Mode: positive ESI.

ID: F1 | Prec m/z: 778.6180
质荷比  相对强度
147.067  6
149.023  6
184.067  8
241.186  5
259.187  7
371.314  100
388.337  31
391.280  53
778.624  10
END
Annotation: Tentative composition C46H84NO8+. This ion alone may not settle the call. RT = 4.3 min

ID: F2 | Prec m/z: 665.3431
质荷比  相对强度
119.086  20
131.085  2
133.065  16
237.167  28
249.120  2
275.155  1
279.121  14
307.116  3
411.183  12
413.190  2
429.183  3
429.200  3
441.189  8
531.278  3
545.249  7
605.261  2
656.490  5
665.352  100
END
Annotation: Small ions: 131.085 C10H11+, 119.086 C9H11+. No confident formula. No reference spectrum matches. RT = 4.3 min

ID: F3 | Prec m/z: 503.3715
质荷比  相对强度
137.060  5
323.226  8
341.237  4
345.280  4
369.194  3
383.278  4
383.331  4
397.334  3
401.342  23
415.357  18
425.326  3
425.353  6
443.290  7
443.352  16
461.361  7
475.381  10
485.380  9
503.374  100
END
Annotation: Precursor loses CO to 475.381, C2H2O to 461.361, C2H4O2 to 443.352, C6H6 to 425.326. Tentative composition C31H51O5+. RT = 4.4 min.
Ranked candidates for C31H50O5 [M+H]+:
CC(=O)OC1CCC2(C)C3CCC4(C)C(C(C)CCCC(C)C)CCC4C3CC(=O)C2(OC(C)=O)C1 (0.16)
CC(=O)OC1CCC2(C)C(C1)C(=O)CC1C2CCC2(C)C(C(C)C(CCC(C)C)OC(C)=O)CCC12 (0.05)
not listed (0.79)

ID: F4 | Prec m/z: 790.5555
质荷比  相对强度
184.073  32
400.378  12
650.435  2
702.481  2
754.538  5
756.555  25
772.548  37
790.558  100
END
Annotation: Precursor loses H2O to 772.548, 2 H2O to 754.538. Tentative composition C42H81NO10P+. RT = 4.4 min

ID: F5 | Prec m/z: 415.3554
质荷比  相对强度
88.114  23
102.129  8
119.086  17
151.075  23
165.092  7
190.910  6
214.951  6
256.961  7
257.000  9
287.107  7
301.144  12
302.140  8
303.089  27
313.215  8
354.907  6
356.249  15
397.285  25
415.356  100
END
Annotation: Small ions: 119.086 C9H11+, 102.129 C6H16N+. No confident formula. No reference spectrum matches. RT = 4.5 min

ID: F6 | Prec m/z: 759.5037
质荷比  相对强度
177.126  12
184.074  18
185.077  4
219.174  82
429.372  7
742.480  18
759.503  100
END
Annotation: Precursor loses NH3 to 742.480. Formula candidates: C45H67N4O6+, score 0.14. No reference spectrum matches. RT = 4.5 min

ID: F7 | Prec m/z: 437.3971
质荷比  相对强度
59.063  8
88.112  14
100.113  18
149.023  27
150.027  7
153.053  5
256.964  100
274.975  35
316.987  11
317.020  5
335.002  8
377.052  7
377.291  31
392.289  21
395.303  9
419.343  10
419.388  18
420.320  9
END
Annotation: Precursor loses H2O to 419.388. Small ions: 100.113 C6H14N+, 88.112 C5H14N+. No confident formula. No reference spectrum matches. RT = 4.6 min

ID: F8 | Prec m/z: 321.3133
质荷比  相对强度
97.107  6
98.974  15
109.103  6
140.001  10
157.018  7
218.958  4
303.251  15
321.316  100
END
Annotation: Tentative composition C22H41O+. This scan alone may not settle the call. RT = 4.6 min

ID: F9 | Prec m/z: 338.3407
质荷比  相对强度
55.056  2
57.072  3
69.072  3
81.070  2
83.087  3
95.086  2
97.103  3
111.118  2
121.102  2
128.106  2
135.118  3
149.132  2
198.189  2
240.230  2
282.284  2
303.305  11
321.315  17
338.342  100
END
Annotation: Precursor loses NH3 to 321.315, H2O + NH3 to 303.305. A weak lead: FA 22:1 amide, C22H43NO, [M+H]+. RT = 4.6 min

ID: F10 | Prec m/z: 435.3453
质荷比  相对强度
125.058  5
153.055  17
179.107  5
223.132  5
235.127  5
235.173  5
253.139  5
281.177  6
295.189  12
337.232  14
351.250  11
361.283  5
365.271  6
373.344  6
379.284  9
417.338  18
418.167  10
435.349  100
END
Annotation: Precursor loses H2O to 417.338, C4H8 to 379.284. Tentative composition C27H47O4+. This scan alone may not settle the call. RT = 4.6 min

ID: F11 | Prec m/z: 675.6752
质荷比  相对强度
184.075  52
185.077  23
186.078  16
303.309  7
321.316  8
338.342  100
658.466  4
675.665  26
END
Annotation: The ion at 338.342 would be the monomer if this is a proton-bound dimer. Formula candidates: C44H87N2O2+, score 0.50. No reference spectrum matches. RT = 4.6 min

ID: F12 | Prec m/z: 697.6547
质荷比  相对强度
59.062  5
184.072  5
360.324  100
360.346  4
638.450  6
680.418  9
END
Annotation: Tentative composition C44H86N2NaO2+. RT = 4.6 min

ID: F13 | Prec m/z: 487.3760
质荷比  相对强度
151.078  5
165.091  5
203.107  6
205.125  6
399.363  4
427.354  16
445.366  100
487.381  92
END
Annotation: Precursor loses C2H2O to 445.366. Tentative composition C31H51O4+. This scan alone may not settle the call. RT = 4.6 min

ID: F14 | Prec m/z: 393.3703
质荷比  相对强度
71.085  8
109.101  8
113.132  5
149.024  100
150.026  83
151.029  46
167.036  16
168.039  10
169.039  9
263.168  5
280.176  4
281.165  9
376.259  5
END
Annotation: Tentative composition C26H49O2+. This ion alone may not settle the call. Some main peaks are unassigned, so the spectrum may be mixed. RT = 4.7 min

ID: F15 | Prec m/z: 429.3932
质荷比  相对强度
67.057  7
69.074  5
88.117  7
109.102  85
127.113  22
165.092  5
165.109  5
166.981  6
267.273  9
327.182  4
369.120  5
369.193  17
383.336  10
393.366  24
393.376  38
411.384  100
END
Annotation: Precursor loses H2O to 411.384, 2 H2O to 393.376. Tentative composition C26H53O4+. This ion alone may not settle the call. RT = 4.7 min

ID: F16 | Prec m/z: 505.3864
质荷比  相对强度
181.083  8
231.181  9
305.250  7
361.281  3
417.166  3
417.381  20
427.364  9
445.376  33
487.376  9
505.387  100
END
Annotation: Precursor loses H2O to 487.376. Tentative composition C31H53O5+. This ion alone may not settle the call. RT = 4.7 min

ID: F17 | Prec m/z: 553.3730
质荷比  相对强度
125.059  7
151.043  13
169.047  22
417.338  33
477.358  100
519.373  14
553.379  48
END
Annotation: Tentative composition C31H53O8+. This ion alone may not settle the call. RT = 4.7 min

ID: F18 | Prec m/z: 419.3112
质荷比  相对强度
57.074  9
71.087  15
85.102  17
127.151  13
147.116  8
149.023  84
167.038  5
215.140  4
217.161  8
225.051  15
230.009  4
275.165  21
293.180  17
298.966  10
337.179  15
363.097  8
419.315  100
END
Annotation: The ion is C26H43O4+. This scan alone may not settle the call. RT = 4.7 min.
Ranked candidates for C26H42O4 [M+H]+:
bis(4,5-dimethylheptyl) benzene-1,2-dicarboxylate, CCC(C)C(C)CCCOC(=O)c1ccccc1C(=O)OCCCC(C)C(C)CC (0.04)
Bis(3,5,5-trimethylhexyl) phthalate, CC(CCOC(=O)c1ccccc1C(=O)OCCC(C)CC(C)(C)C)CC(C)(C)C (0.03)
Diisononyl phthalate, CC(C)CCCCCCOC(=O)c1ccccc1C(=O)OCCCCCCC(C)C (0.03)
not listed (0.90)

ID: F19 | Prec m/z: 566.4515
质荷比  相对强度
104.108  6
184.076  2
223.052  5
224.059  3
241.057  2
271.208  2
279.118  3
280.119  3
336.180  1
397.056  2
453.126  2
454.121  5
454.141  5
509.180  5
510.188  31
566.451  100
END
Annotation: Tentative composition C30H65NO6P+. RT = 4.7 min

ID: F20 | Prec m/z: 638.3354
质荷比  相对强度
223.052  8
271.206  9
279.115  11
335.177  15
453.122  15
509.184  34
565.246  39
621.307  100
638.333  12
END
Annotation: Tentative composition C33H54NO7P2+. RT = 4.7 min.
Ranked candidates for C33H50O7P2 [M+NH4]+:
CC(C)(C)c1ccc(OP2OCC3(CO2)COP(=O)(Oc2ccc(C(C)(C)C)cc2C(C)(C)C)OC3)c(C(C)(C)C)c1 (0.39)
not listed (0.61)

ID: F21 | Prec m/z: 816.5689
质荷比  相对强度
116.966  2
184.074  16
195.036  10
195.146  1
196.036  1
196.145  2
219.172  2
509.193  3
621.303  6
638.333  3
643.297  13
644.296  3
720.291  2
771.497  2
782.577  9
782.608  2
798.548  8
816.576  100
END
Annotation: Tentative composition C44H83NO10P+. This scan alone may not settle the call. RT = 4.7 min

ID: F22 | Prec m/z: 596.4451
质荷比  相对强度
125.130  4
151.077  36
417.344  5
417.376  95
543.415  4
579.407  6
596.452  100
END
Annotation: A weak lead: PC O-23:0, C31H64NO7P, [M+H]+. What was isolated is the M+2 isotope of that ion. RT = 4.8 min

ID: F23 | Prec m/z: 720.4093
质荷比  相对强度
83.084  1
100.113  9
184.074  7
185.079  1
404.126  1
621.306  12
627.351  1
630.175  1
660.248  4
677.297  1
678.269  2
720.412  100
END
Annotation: Small ions: 100.113 C6H14N+. Formula candidates: C42H58NO9+, score 0.10. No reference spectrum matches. RT = 4.8 min

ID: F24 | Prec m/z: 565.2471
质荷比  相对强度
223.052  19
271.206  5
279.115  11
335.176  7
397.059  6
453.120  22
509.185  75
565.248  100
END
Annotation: Precursor loses C4H8 to 509.185. Tentative composition C29H43O7P2+. RT = 4.8 min

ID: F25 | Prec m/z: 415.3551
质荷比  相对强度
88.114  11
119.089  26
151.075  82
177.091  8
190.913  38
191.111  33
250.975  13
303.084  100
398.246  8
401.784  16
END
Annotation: The ion is C28H47O2+. This scan alone may not settle the call. RT = 5.0 min

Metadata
Source: Homo sapiens
This injection: time: visit 4; clinical group: metabolic syndrome; material: plasma
Data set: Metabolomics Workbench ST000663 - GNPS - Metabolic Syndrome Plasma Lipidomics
